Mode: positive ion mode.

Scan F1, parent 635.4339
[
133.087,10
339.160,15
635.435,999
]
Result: Ion formula probably C31H64NaO11+. Another ion of the same compound would help confirm this. tR 8.3 min.

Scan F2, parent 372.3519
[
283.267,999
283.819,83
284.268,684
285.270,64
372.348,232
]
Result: The ion is C22H46NO3+. Much of the strong signal is not assigned to this ion. tR 8.4 min.

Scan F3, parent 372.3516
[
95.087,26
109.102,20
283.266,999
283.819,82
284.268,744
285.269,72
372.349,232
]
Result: The ion is C22H46NO3+. Much of the strong signal is not assigned to this ion. tR 8.4 min.

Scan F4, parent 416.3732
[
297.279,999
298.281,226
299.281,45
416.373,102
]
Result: Ion formula probably C24H50NO4+. tR 8.6 min.
Assigned peaks: 297.279: C19H37O2+ loss of C5H13NO2; 416.373: C24H50NO4+ (precursor)
Possible structures for C24H50NO4 [M]+ (probability): CCCCCCCCCCCCCCCCC(=O)OCC[N+](C)(CCO)CCO (in silico), p=0.11; other, p=0.89

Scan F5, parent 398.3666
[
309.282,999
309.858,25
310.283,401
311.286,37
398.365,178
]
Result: Tentatively CCCCCCCCC=CCCCCCCCC(=O)OCC[N+](C)(C)CCO or a related isomer (C24H48NO3, [M]+). Class: Fatty Acyls. tR 8.6 min.
Assigned peaks: 309.282: C20H37O2+ loss of C4H11NO; 398.365: C24H48NO3+ (precursor)
Possible structures for C24H48NO3 [M]+ (probability): CCCCCCCCC=CCCCCCCCC(=O)OCC[N+](C)(C)CCO, p=0.58; other, p=0.42

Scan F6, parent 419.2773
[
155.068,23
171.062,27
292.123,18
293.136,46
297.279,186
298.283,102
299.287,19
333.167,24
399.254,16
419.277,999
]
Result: Ion formula probably C23H40NaO5+. Another ion of the same compound would help confirm this. tR 8.7 min.
Assigned peaks: 155.068: C6H12NaO3+; 171.062: C6H12NaO4+; 293.136: C14H22NaO5+ loss of C9H18; 297.279: C19H37O2+ loss of C4H3NaO3; 333.167: C17H26NaO5+ loss of C6H14; 419.277: C23H40NaO5+ (precursor)

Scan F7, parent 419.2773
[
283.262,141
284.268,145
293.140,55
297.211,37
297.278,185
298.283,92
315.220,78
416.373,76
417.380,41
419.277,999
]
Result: Ion formula probably C23H40NaO5+. Another ion of the same compound would help confirm this. tR 8.7 min.
Assigned peaks: 283.262: C18H35O2+ loss of C5H5NaO3; 297.278: C19H37O2+ loss of C4H3NaO3; 315.220: C17H31O5+ loss of C6H9Na; 419.277: C23H40NaO5+ (precursor)

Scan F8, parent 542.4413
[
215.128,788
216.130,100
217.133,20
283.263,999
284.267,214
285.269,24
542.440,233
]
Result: Ion formula probably C31H60NO6+. tR 8.9 min.
Assigned peaks: 215.128: C11H19O4+; 283.263: C18H35O2+; 542.440: C31H60NO6+ (precursor)
Possible structures for C31H60NO6 [M]+ (probability): CCCCCCCCCCCCCCCC(=O)OCC[N+](C)(C)CCOC(=O)CCCCCCCC(=O)O (in silico), p=0.15; other, p=0.85

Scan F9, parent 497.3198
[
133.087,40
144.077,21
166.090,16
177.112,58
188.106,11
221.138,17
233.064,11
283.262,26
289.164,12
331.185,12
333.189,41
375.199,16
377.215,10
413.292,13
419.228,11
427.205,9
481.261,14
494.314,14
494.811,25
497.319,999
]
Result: Ranked ion formulas (unconfirmed): C26H45N2O7+ 0.09. tR 9.0 min.

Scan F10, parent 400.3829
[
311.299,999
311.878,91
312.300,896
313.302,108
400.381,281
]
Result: The ion is C24H50NO3+. This scan alone may not settle the call. tR 9.0 min.

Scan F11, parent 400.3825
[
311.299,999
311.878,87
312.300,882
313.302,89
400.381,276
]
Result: The ion is C24H50NO3+. This scan alone may not settle the call. tR 9.1 min.

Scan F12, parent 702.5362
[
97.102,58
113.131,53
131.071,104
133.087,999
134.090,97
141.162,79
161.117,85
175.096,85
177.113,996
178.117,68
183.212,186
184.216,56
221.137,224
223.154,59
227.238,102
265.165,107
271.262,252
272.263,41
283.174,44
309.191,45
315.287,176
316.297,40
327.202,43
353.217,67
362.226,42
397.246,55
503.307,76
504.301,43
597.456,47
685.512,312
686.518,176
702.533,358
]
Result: Ion C35H76NO12+, likely [M+NH4]+ of C35H72O12; structure open. Class: Organooxygen compounds. tR 9.1 min.
Assigned peaks: 97.102: C7H13+; 113.131: C8H17+; 131.071: C6H11O3+; 141.162: C10H21+; 161.117: C8H17O3+; 175.096: C8H15O4+; 183.212: C13H27+; 221.137: C10H21O5+; 223.154: C10H23O5+; 227.238: C15H31O+; 265.165: C12H25O6+; 271.262: C17H35O2+; 283.174: C12H27O7+; 309.191: C14H29O7+; 315.287: C19H39O3+; 327.202: C14H31O8+; 353.217: C16H33O8+; 503.307: C22H47O12+ loss of C13H29N; 504.301: C21H46NO12+ loss of C14H30; 597.456: C31H65O10+ loss of C4H11NO2; 685.512: C35H73O12+ loss of NH3; 702.533: C35H76NO12+ (precursor)
Possible structures for C35H72O12 [M+NH4]+ (probability): CCCCCCCCCCCCCOCCOCCOCCOCCOCCOCCOCCOCCOCCOCCOCCO, p=0.32; CC(C)CCCCCCCCCCOCCOCCOCCOCCOCCOCCOCCOCCOCCOCCOCCO, p=0.04; other, p=0.64

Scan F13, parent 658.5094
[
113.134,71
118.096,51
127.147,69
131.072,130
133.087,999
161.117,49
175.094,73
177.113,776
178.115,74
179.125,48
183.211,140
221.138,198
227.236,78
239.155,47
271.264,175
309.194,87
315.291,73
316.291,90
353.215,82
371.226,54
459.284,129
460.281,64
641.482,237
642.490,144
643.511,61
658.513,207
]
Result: Tentatively C13-Alcohol-10-ethoxylate, CCCCCCCCCCCCCOCCOCCOCCOCCOCCOCCOCCOCCOCCOCCO or a related isomer (C33H68O11, [M+NH4]+). Class: Organooxygen compounds. tR 9.2 min.
Assigned peaks: 113.134: C8H17+; 127.147: C9H19+; 131.072: C6H11O3+; 161.117: C8H17O3+; 183.211: C13H27+; 221.138: C10H21O5+; 227.236: C15H31O+; 271.264: C17H35O2+; 315.291: C19H39O3+; 353.215: C16H33O8+; 371.226: C16H35O9+; 459.284: C20H43O11+ loss of C13H29N; 641.482: C33H69O11+ loss of NH3; 658.513: C33H72NO11+ (precursor)
Possible structures for C33H68O11 [M+NH4]+ (probability): C13-Alcohol-10-ethoxylate, CCCCCCCCCCCCCOCCOCCOCCOCCOCCOCCOCCOCCOCCOCCO, p=0.41; CC(C)CCCCCCCCCCOCCOCCOCCOCCOCCOCCOCCOCCOCCOCCO, p=0.04; other, p=0.55

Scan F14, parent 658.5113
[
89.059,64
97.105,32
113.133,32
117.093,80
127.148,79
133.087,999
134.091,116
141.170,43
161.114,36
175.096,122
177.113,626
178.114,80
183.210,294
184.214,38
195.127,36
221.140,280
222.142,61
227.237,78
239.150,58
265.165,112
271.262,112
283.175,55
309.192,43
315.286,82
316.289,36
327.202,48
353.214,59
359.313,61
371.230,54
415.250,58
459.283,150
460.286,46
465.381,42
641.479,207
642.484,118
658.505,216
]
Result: Tentatively C13-Alcohol-10-ethoxylate, CCCCCCCCCCCCCOCCOCCOCCOCCOCCOCCOCCOCCOCCOCCO or a related isomer (C33H68O11, [M+NH4]+). Class: Organooxygen compounds. tR 9.2 min.
Assigned peaks: 89.059: C4H9O2+; 117.093: C6H13O2+; 127.148: C9H19+; 175.096: C8H15O4+; 183.210: C13H27+; 221.140: C10H21O5+; 227.237: C15H31O+; 239.150: C10H23O6+; 265.165: C12H25O6+; 271.262: C17H35O2+; 283.175: C12H27O7+; 309.192: C14H29O7+; 315.286: C19H39O3+; 327.202: C14H31O8+; 359.313: C21H43O4+; 371.230: C16H35O9+; 415.250: C18H39O10+; 459.283: C20H43O11+ loss of C13H29N; 465.381: C25H53O7+ loss of C8H19NO4; 641.479: C33H69O11+ loss of NH3; 642.484: C32H68NO11+ loss of CH4; 658.505: C33H72NO11+ (precursor)
Possible structures for C33H68O11 [M+NH4]+ (probability): C13-Alcohol-10-ethoxylate, CCCCCCCCCCCCCOCCOCCOCCOCCOCCOCCOCCOCCOCCOCCO, p=0.41; CC(C)CCCCCCCCCCOCCOCCOCCOCCOCCOCCOCCOCCOCCOCCO, p=0.04; other, p=0.55

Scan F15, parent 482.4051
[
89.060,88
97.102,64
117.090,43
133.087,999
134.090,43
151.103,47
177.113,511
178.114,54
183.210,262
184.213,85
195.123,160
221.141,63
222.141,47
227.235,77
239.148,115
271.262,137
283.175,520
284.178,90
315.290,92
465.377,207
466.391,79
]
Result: Ion C25H56NO7+, likely [M+NH4]+ of C25H52O7; structure open. tR 9.3 min.
Assigned peaks: 97.102: C7H13+; 117.090: C6H13O2+; 183.210: C13H27+; 195.123: C8H19O5+; 227.235: C15H31O+; 239.148: C10H23O6+; 283.175: C12H27O7+ loss of C13H29N; 465.377: C25H53O7+ loss of NH3
Possible structures for C25H52O7 [M+NH4]+ (probability): CCCCCCCCCCCCCOCCOCCOCCOCCOCCOCCO, p=0.24; CCCCCCCCCCCC(C)OCCOCCOCCOCCOCCOCCO (in silico), p=0.08; other, p=0.68

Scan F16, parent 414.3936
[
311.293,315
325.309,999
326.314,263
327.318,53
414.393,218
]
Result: Ion C25H52NO3+, likely [M]+ of C25H52NO3; structure open. tR 9.5 min.
Assigned peaks: 311.293: C20H39O2+ loss of C5H13NO; 325.309: C21H41O2+ loss of C4H11NO; 414.393: C25H52NO3+ (precursor)
Possible structures for C25H52NO3 [M]+ (probability): CCCCCCCCCCCCCCCCCC(=O)OCCC[N+](C)(C)CCO (in silico), p=0.11; other, p=0.89

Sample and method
Species named by the depositors: Homo sapiens
MS platform: maXis
Material: child mattress dust
Health: no asthma
Project: Mattress Dust
